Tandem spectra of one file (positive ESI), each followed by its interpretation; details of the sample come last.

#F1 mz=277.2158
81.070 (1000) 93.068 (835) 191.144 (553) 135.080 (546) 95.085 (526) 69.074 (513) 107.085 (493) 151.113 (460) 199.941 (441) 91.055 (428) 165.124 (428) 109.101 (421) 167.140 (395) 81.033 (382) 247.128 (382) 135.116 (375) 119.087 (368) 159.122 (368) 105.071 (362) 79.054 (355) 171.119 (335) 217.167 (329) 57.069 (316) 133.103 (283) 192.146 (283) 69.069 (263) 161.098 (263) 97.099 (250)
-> Likely formula C18H28O2 ([M+H]+, ion C18H29O2+). RT = 587 s

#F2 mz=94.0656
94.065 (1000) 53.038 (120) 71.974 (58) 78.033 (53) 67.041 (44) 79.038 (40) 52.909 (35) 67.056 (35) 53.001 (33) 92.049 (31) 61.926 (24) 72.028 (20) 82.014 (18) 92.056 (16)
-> The ion is C6H8N+. A better scan would help confirm this. RT = 574 s

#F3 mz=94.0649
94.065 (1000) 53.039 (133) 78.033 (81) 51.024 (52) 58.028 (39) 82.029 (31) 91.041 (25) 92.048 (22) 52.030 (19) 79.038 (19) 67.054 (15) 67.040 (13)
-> The ion is C6H8N+. A better scan would help confirm this. RT = 623 s

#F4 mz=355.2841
95.085 (1000)(C7H11+) 263.236 (843)(C18H31O+ (loss of C3H8O3)) 81.069 (787)(C6H9+) 109.101 (729)(C8H13+) 245.225 (667)(C18H29+) 263.248 (614) 123.117 (382)(C9H15+) 55.054 (351)(C4H7+) 97.102 (310)(C7H13+) 107.086 (302)(C8H11+) 149.137 (302) 133.104 (254) 137.130 (248) 135.116 (217) 147.119 (215) 163.148 (211)(C12H19+) 121.102 (207)(C9H13+) 91.056 (200) 119.087 (200) 179.180 (200)(C13H23+) 137.141 (196) 245.242 (190) 79.057 (184) 105.070 (178)(C8H9+) 155.151 (169) 161.133 (165)(C12H17+) 337.279 (163) 93.070 (161)(C7H9+)
-> Likely formula C21H38O4 ([M+H]+, ion C21H39O4+). Confidence 0.92. RT = 577 s

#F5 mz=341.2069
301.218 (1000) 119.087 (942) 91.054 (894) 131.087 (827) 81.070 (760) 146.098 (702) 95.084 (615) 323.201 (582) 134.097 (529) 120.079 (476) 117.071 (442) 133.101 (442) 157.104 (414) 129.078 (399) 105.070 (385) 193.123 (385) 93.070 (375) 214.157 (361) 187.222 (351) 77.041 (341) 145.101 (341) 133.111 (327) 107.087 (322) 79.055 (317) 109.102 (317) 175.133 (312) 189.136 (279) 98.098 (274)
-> Small ions: 145.101 C11H13+, 134.097 C9H12N+, 133.101 C10H13+, 117.071 C9H9+, 109.102 C8H13+, 105.070 C8H9+, 93.070 C7H9+, 91.054 C7H7+, 81.070 C6H9+. Possible markers: 91.054 (benzyl or tropylium). No formula scored well. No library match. RT = 568 s

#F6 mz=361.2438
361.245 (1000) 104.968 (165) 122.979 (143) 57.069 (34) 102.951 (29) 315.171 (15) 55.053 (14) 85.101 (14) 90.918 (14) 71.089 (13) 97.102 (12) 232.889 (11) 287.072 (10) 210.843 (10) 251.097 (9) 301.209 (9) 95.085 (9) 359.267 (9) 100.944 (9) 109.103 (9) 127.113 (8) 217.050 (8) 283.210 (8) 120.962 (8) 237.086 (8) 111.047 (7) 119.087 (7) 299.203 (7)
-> Small ions: 95.085 C7H11+, 85.101 C6H13+, 57.069 C4H9+, 55.053 C4H7+. No formula scored well. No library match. RT = 609 s

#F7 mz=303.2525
95.086 (1000)(C7H11+) 109.101 (713)(C8H13+) 71.085 (583)(C5H11+) 57.069 (534)(C4H9+) 81.070 (519)(C6H9+) 211.205 (460)(C14H27O+ (loss of C3H8O3)) 117.069 (457)(C9H9+) 285.253 (429) 145.103 (420) 111.118 (414)(C8H15+) 91.053 (395)(C7H7+) 301.296 (380) 107.084 (352) 85.102 (321)(C6H13+) 119.088 (318) 105.070 (312)(C8H9+) 159.115 (265) 301.221 (262) 189.128 (231) 106.083 (222) 285.241 (222)(C17H33O3+ (loss of H2O)) 128.067 (213) 129.072 (194) 97.103 (188) 133.101 (188)(C10H13+) 123.119 (179) 207.137 (179) 259.183 (179)
-> A weak lead: MG 14:0, C17H34O4, [M+H]+. Confidence 0.65. RT = 554 s

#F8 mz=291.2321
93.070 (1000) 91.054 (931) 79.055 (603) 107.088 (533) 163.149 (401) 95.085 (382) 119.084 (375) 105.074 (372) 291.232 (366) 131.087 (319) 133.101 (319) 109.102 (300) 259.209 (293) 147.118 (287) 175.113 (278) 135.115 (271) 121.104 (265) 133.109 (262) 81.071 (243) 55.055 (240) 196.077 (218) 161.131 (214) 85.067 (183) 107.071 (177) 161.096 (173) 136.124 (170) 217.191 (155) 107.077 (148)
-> The ion is C19H31O2+. RT = 606 s

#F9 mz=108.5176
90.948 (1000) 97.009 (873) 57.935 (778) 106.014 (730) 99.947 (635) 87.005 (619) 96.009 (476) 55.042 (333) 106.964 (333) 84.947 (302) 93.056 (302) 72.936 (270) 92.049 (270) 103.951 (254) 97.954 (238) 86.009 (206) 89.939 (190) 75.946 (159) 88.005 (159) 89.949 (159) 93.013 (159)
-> No formula scored well. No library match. RT = 634 s

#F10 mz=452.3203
155.071 (1000)(C8H11O3+) 163.132 (811)(C8H19O3+) 145.122 (801)(C8H17O2+) 89.060 (603)(C4H9O2+) 217.106 (491)(C10H17O5+) 317.197 (475) 157.085 (351)(C8H13O3+) 273.174 (344) 111.043 (280)(C6H7O2+) 255.161 (263) 101.096 (231)(C6H13O+) 173.079 (167) 107.071 (165)(C4H11O3+) 57.070 (139)(C4H9+) 291.189 (138) 317.214 (131) 156.079 (102) 146.126 (101) 283.185 (98) 318.198 (97) 164.141 (83) 218.126 (83) 164.136 (77) 109.102 (74)(C8H13+) 274.179 (68) 177.131 (64) 109.068 (60) 261.133 (57)
-> Tentatively Bis[2-(2-butoxyethoxy)ethyl] hexandioate, CCCCOCCOCCOC(=O)CCCCC(=O)OCCOCCOCCCC (C22H42O8, [M+NH4]+). Confidence 0.55. RT = 581 s.
Chance of each structure for C22H42O8 [M+NH4]+: Bis[2-(2-butoxyethoxy)ethyl] hexandioate, CCCCOCCOCCOC(=O)CCCCC(=O)OCCOCCOCCCC (0.55); bis[2-(2-butoxyethoxy)ethyl] 2-propylpropanedioate, CCCCOCCOCCOC(=O)C(CCC)C(=O)OCCOCCOCCCC (0.03); other (0.42)

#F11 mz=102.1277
102.128 (1000)(C6H16N+ precursor) 58.065 (372)(C3H8N+ (loss of C3H8)) 59.060 (140) 46.065 (123)(C2H8N+ (loss of C4H8)) 88.022 (116) 72.080 (67)(C4H10N+ (loss of C2H6)) 74.095 (67) 95.019 (58) 60.044 (47) 96.983 (34) 73.081 (32) 54.973 (28) 95.950 (22) 56.964 (21) 58.030 (21) 80.927 (21) 84.043 (21) 85.949 (21)
-> Tentatively Triethylamine, CCN(CC)CC (C6H15N, [M+H]+). Likely class: Organonitrogen compounds. Confidence 0.63. RT = 602 s.
Chance of each structure for C6H15N [M+H]+: Triethylamine, CCN(CC)CC (0.63); other (0.37)

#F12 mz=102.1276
102.127 (1000)(C6H16N+ precursor) 58.065 (356)(C3H8N+ (loss of C3H8)) 59.060 (147) 60.044 (147) 74.097 (141)(C4H12N+ (loss of C2H4)) 46.066 (132)(C2H8N+ (loss of C4H8)) 72.081 (112)(C4H10N+ (loss of C2H6)) 56.970 (92) 97.028 (72) 63.927 (55) 83.088 (49) 56.965 (40) 59.930 (37) 80.034 (37) 46.062 (34) 59.067 (34) 94.947 (32) 46.073 (26) 97.008 (26)
-> Likely Triethylamine, CCN(CC)CC (C6H15N, [M+H]+). Likely class: Organonitrogen compounds. A better scan would help confirm this. Confidence 0.78. RT = 566 s.
Chance of each structure for C6H15N [M+H]+: Triethylamine, CCN(CC)CC (0.78); other (0.22)

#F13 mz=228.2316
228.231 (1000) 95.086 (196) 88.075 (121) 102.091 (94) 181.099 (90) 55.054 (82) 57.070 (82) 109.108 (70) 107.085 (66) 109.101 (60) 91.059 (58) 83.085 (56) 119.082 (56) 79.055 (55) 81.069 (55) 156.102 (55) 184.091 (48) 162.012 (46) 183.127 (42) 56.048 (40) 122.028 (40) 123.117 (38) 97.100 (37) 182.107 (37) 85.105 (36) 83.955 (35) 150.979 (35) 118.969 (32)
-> Ion formula probably C14H30NO+. RT = 596 s

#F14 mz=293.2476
95.085 (1000)(C7H11+) 81.070 (899)(C6H9+) 109.102 (525)(C8H13+) 137.131 (180) 93.069 (178)(C7H9+) 67.056 (135) 163.115 (127) 121.100 (114)(C9H13+) 96.091 (110) 105.069 (88)(C8H9+) 243.209 (88) 57.070 (84)(C4H9+) 85.028 (84)(C4H5O2+) 135.117 (84)(C10H15+) 131.085 (80)(C10H11+) 107.088 (79) 123.116 (78)(C9H15+) 223.166 (78) 101.064 (76) 91.054 (72)(C7H7+) 97.104 (71) 133.102 (70)(C10H13+) 203.104 (70) 79.054 (69)(C6H7+) 179.147 (63) 137.098 (62) 151.146 (62) 118.072 (61)
-> A weak lead: FA 18:3 methyl ester, C19H32O2, [M+H]+. Confidence 0.51. RT = 617 s

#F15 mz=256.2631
256.263 (1000)(C16H34NO+ precursor) 88.075 (124)(C4H10NO+) 102.091 (56)(C5H12NO+) 57.069 (42)(C4H9+) 116.105 (23) 130.119 (21) 123.117 (21)(C9H15+) 167.071 (16) 97.101 (14)(C7H13+) 144.099 (13) 174.872 (13) 95.087 (12) 125.101 (11) 240.102 (11) 81.070 (11)(C6H9+) 74.060 (11)(C3H8NO+) 172.171 (11) 130.091 (10) 85.102 (10)(C6H13+) 71.084 (10)(C5H11+) 125.093 (10) 55.054 (9)(C4H7+) 93.069 (9)(C7H9+) 58.066 (9)(C3H8N+) 135.118 (8) 151.080 (8) 200.217 (8) 212.238 (8)(C14H30N+ (loss of C2H4O))
-> [M+H]+ of C16H33NO; probably Palmitamide, CCCCCCCCCCCCCCCC(N)=O or a near isomer. Confidence 0.74. RT = 626 s.
Chance of each structure for C16H33NO [M+H]+: Palmitamide, CCCCCCCCCCCCCCCC(N)=O (0.35); other (0.65)

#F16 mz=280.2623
95.085 (1000)(C7H11+) 81.070 (880)(C6H9+) 109.100 (680)(C8H13+) 83.086 (399)(C6H11+) 123.117 (339)(C9H15+) 100.076 (296)(C5H10NO+) 121.101 (245)(C9H13+) 55.055 (236)(C4H7+) 97.102 (230)(C7H13+) 133.101 (209)(C10H13+) 69.069 (207)(C5H9+) 79.054 (207)(C6H7+) 245.237 (196) 175.147 (195) 93.069 (193)(C7H9+) 263.241 (189) 111.116 (182)(C8H15+) 163.148 (182)(C12H19+) 91.054 (181)(C7H7+) 280.264 (175)(C18H34NO+ precursor) 105.070 (173)(C8H9+) 128.107 (173)(C7H14NO+) 245.224 (172) 264.245 (172) 147.120 (170) 114.091 (161)(C6H12NO+) 219.055 (140) 189.172 (138)
-> A weak lead: FA 18:2 amide, C18H33NO, [M+H]+. Confidence 0.65. RT = 616 s

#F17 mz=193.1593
109.065 (1000)(C7H9O+ (loss of C6H12)) 91.054 (448)(C7H7+) 119.086 (371)(C9H11+ (loss of C4H10O)) 79.055 (221)(C6H7+) 109.102 (209) 135.046 (209) 95.048 (206)(C6H7O+ (loss of C7H14)) 105.074 (178) 123.079 (172) 93.070 (160)(C7H9+) 95.087 (160) 103.123 (160) 121.063 (156) 193.160 (156)(C13H21O+ precursor) 105.070 (153)(C8H9+ (loss of C5H12O)) 135.119 (147) 82.941 (135) 107.085 (135)(C8H11+ (loss of C5H10O)) 104.063 (123) 69.069 (114)(C5H9+) 103.054 (110)(C8H7+ (loss of C5H14O)) 145.961 (110) 110.109 (101) 183.055 (95) 107.057 (92) 111.083 (92) 131.085 (92)(C10H11+ (loss of C3H10O)) 71.047 (89)
-> Likely formula C13H20O ([M+H]+, ion C13H21O+). Confidence 0.70. RT = 570 s.
Chance of each structure for C13H20O [M+H]+: CC1CCC(C(C)C)C2CC(=O)C=C12 (0.06); Damascone, CC=CC(=O)C1=C(C)CCCC1(C)C (0.04); other (0.90)

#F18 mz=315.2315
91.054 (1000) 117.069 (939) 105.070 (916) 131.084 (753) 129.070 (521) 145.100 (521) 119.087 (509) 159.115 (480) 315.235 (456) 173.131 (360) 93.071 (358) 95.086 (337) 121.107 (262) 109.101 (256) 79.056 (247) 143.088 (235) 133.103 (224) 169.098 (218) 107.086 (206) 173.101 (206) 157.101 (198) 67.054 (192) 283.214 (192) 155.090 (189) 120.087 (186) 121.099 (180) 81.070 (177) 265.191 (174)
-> The ion is C21H31O2+. RT = 607 s

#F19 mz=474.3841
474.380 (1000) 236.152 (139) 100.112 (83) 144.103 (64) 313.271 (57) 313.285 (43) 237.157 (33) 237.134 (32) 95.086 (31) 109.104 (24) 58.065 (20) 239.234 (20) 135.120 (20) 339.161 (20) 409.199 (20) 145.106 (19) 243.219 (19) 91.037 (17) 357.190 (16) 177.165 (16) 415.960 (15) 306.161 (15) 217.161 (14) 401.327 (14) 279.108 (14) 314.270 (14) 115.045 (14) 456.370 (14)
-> Small ions: 144.103 C7H14NO2+, 100.112 C6H14N+, 95.086 C7H11+, 58.065 C3H8N+. No formula scored well. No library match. RT = 554 s

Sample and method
Sample origin: Dictyotales
Mass spectrometer: UHPLC-ESI-MS qTof
Preparation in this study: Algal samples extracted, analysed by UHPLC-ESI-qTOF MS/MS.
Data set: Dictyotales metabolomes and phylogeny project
